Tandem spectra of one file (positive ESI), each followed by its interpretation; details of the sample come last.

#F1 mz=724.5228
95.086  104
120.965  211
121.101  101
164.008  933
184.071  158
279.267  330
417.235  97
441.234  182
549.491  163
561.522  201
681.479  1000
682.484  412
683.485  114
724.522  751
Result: A weak lead: PE O-34:2, C39H76NO7P, [M+Na]+. This ion alone may not settle the call. Retention 465 s.
Peak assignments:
- 724.522 = C39H76NNaO7P+ (precursor)
- 681.479 = C37H71NaO7P+ loss of C2H5N
- 441.234 = C21H39NaO6P+
- 164.008 = C2H8NNaO4P+
- 121.101 = C9H13+
- 95.086 = C7H11+

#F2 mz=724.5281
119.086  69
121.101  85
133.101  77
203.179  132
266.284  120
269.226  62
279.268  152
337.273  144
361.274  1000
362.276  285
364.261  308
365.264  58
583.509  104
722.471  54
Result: A weak lead: PE O-36:5, C41H74NO7P, [M+H]+. Retention 579 s.
Peak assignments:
- 583.509 = C39H67O3+
- 361.274 = C23H37O3+
- 337.273 = C21H37O3+
- 279.268 = C19H35O+
- 269.226 = C20H29+
- 266.284 = C18H36N+
- 203.179 = C15H23+
- 133.101 = C10H13+
- 121.101 = C9H13+
- 119.086 = C9H11+

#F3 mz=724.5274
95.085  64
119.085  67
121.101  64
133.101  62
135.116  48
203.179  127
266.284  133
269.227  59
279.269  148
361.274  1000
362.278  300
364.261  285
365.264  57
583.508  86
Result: A weak lead: PE O-36:5, C41H74NO7P, [M+H]+. Retention 582 s.
Peak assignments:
- 583.508 = C39H67O3+
- 361.274 = C23H37O3+
- 279.269 = C19H35O+
- 269.227 = C20H29+
- 266.284 = C18H36N+
- 203.179 = C15H23+
- 135.116 = C10H15+
- 133.101 = C10H13+
- 121.101 = C9H13+
- 119.085 = C9H11+
- 95.085 = C7H11+

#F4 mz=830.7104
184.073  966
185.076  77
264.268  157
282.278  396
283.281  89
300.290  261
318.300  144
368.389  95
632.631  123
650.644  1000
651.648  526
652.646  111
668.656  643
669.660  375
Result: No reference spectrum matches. No formula scored well. Losses from the precursor: C6H10O5 to 668.656, C6H12O6 to 650.644. Retention 560 s.

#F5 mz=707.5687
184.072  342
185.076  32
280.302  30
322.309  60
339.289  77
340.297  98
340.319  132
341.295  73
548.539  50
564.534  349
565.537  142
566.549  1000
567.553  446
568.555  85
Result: Composition C38H80N2O7P+; not identified further. Class: Organic phosphoric acids and derivatives. A better scan would help confirm this. Retention 486 s.
Peak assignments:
- 566.549 = C36H72NO3+
- 564.534 = C36H70NO3+
- 548.539 = C36H70NO2+
- 340.319 = C21H42NO2+
- 340.297 = C24H38N+
- 322.309 = C21H40NO+
- 184.072 = C5H15NO4P+

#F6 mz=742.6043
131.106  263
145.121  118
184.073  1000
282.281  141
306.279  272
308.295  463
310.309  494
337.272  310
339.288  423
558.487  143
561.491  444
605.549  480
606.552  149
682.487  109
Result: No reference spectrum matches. No formula scored well. Retention 527 s.

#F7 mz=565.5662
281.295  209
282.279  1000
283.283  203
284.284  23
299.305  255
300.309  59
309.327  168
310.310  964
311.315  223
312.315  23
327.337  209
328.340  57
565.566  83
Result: [M+H]+ of C36H72N2O2; probably N-[2-(hexadecanoylamino)ethyl]octadecanamide, CCCCCCCCCCCCCCCCCC(=O)NCCNC(=O)CCCCCCCCCCCCCCC or a near isomer. Class: Fatty Acyls. Retention 586 s.
Peak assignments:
- 565.566 = C36H73N2O2+ (precursor)
- 327.337 = C20H43N2O+
- 310.310 = C20H40NO+
- 309.327 = C20H41N2+
- 299.305 = C18H39N2O+
- 282.279 = C18H36NO+
- 281.295 = C18H37N2+
Candidates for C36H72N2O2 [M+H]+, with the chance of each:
- 0.73 N-[2-(hexadecanoylamino)ethyl]octadecanamide, CCCCCCCCCCCCCCCCCC(=O)NCCNC(=O)CCCCCCCCCCCCCCC
- 0.27 none of these

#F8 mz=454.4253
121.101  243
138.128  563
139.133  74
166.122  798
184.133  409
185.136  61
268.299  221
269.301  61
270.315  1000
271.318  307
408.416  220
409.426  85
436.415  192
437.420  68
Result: Tentatively 10-(octadecylamino)-10-oxodecanoic acid, CCCCCCCCCCCCCCCCCCNC(=O)CCCCCCCCC(=O)O or a related isomer (C28H55NO3, [M+H]+). Class: Fatty Acyls. Retention 549 s.
Peak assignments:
- 436.415 = C28H54NO2+ loss of H2O
- 408.416 = C27H54NO+ loss of CH2O2
- 270.315 = C18H40N+
- 268.299 = C18H38N+
- 184.133 = C10H18NO2+
- 166.122 = C10H16NO+
- 138.128 = C9H16N+
- 121.101 = C9H13+
Candidates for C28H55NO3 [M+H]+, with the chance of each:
- 0.69 10-(octadecylamino)-10-oxodecanoic acid, CCCCCCCCCCCCCCCCCCNC(=O)CCCCCCCCC(=O)O
- 0.31 none of these

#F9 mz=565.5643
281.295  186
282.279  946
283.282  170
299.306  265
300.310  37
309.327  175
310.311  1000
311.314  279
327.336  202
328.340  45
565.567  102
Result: [M+H]+ of C36H72N2O2; probably N-[2-(hexadecanoylamino)ethyl]octadecanamide, CCCCCCCCCCCCCCCCCC(=O)NCCNC(=O)CCCCCCCCCCCCCCC or a near isomer. Class: Fatty Acyls. Retention 584 s.
Peak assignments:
- 565.567 = C36H73N2O2+ (precursor)
- 327.336 = C20H43N2O+
- 310.311 = C20H40NO+
- 309.327 = C20H41N2+
- 299.306 = C18H39N2O+
- 282.279 = C18H36NO+
- 281.295 = C18H37N2+
Candidates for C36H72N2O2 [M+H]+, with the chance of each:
- 0.73 N-[2-(hexadecanoylamino)ethyl]octadecanamide, CCCCCCCCCCCCCCCCCC(=O)NCCNC(=O)CCCCCCCCCCCCCCC
- 0.27 none of these

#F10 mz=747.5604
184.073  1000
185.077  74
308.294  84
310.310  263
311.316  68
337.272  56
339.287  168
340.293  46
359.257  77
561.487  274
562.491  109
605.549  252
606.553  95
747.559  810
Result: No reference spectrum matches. Ranked ion formulas (unconfirmed): C40H80N2O8P+ (score 0.09, explains 97%). Retention 525 s.

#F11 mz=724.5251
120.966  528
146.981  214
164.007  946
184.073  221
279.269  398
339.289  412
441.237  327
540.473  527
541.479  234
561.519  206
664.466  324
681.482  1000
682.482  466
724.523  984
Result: Best ion formula, uncertain: C39H76NNaO7P+. Retention 484 s.
Peak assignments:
- 724.523 = C39H76NNaO7P+ (precursor)
- 682.482 = C36H70NNaO7P+ loss of C3H6
- 681.482 = C37H71NaO7P+ loss of C2H5N
- 664.466 = C36H68NNaO6P+ loss of C3H8O
- 441.237 = C21H39NaO6P+
- 279.269 = C19H35O+
- 164.007 = C2H8NNaO4P+
- 146.981 = C2H5NaO4P+

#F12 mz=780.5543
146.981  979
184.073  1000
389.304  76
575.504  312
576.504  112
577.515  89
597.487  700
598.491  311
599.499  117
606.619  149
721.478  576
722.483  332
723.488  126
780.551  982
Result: Best ion formula, uncertain: C42H80NNaO8P+. Retention 542 s.
Peak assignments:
- 780.551 = C42H80NNaO8P+ (precursor)
- 721.478 = C39H71NaO8P+ loss of C3H9N
- 606.619 = C40H80NO2+
- 146.981 = C2H5NaO4P+

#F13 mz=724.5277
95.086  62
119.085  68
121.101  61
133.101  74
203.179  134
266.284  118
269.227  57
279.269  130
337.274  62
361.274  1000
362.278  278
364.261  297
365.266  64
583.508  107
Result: A weak lead: PE O-36:5, C41H74NO7P, [M+H]+. Retention 581 s.
Peak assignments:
- 583.508 = C39H67O3+
- 361.274 = C23H37O3+
- 337.274 = C21H37O3+
- 279.269 = C19H35O+
- 269.227 = C20H29+
- 266.284 = C18H36N+
- 203.179 = C15H23+
- 133.101 = C10H13+
- 121.101 = C9H13+
- 119.085 = C9H11+
- 95.086 = C7H11+

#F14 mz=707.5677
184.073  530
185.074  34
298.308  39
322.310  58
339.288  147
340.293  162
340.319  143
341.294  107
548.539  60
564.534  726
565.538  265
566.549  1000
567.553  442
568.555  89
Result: Composition C38H80N2O7P+; not identified further. A better scan would help confirm this. Retention 482 s.
Peak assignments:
- 566.549 = C36H72NO3+
- 564.534 = C36H70NO3+
- 548.539 = C36H70NO2+
- 340.319 = C21H42NO2+
- 322.310 = C21H40NO+
- 184.073 = C5H15NO4P+

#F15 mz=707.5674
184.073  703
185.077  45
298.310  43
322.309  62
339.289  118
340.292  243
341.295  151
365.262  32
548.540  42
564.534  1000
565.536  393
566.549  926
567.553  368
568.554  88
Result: Composition C38H80N2O7P+; not identified further. A better scan would help confirm this. Retention 481 s.
Peak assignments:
- 566.549 = C36H72NO3+
- 564.534 = C36H70NO3+
- 548.540 = C36H70NO2+
- 322.309 = C21H40NO+
- 298.310 = C19H40NO+
- 184.073 = C5H15NO4P+

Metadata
Organism: Homo sapiens
Acquired on: maXis
Study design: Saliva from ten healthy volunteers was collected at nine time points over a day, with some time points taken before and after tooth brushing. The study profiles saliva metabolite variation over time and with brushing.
Extract: methanol
Treatment: before tooth brushing
Material: saliva
Time: time point 7
Project: SEED - Saliva Metabolomics
Keywords: SEED, Saliva
